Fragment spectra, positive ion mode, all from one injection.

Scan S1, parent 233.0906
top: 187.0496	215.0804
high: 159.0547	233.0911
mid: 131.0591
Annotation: [M+H]+ of C12H12N2O3; best candidate, uncertain: nalidixic acid, CCn1cc(C(=O)O)c(=O)c2ccc(C)nc21. (p = 0.68). Retention 7.6 min.
Peak formulas, by exact mass: 233.0911 C12H13N2O3+ precursor | 215.0804 C12H11N2O2+ | 187.0496 C10H7N2O2+ | 159.0547 C9H7N2O+ | 131.0591 C8H7N2+
Ranked candidates for C12H12N2O3 [M+H]+: nalidixic acid, CCn1cc(C(=O)O)c(=O)c2ccc(C)nc21, p=68% | 5-(1-ethylimidazol-2-yl)-2-hydroxybenzoic acid, CCn1ccnc1-c1ccc(O)c(C(=O)O)c1, p=5% | something else, p=27%

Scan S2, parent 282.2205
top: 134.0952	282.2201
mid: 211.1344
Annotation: Ion C20H28N+, likely [M+H]+ of C20H27N; structure open. A better scan would help confirm this. (p = 0.70). Retention 16.5 min.
Peak formulas, by exact mass: 282.2201 C20H28N+ precursor | 211.1344 C15H17N+• | 134.0952 C9H12N+

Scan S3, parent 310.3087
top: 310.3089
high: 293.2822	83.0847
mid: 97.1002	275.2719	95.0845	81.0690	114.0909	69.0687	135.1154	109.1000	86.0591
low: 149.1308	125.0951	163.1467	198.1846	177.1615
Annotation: A weak lead: FA 20:1 amide, C20H39NO, [M+H]+. (p = 0.51). Retention 17.3 min.
Peak formulas, by exact mass: 310.3089 C20H40NO+ precursor | 293.2822 C20H37O+ | 275.2719 C20H35+ | 198.1846 C12H24NO+ | 163.1467 C12H19+ | 135.1154 C10H15+ | 125.0951 C8H13O+ | 114.0909 C6H12NO+ | 109.1000 C8H13+ | 97.1002 C7H13+ | 95.0845 C7H11+ | 86.0591 C4H8NO+ | 83.0847 C6H11+ | 81.0690 C6H9+ | 69.0687 C5H9+

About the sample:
Source: Orbicella faveolata
Mass spectrometer: impact II
Preparation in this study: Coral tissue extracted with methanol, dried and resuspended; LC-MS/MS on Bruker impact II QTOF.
Time: Summer
Setting: ECA
Treatment: amoxicillin and epoxy
Material: coral tissue extract
Study: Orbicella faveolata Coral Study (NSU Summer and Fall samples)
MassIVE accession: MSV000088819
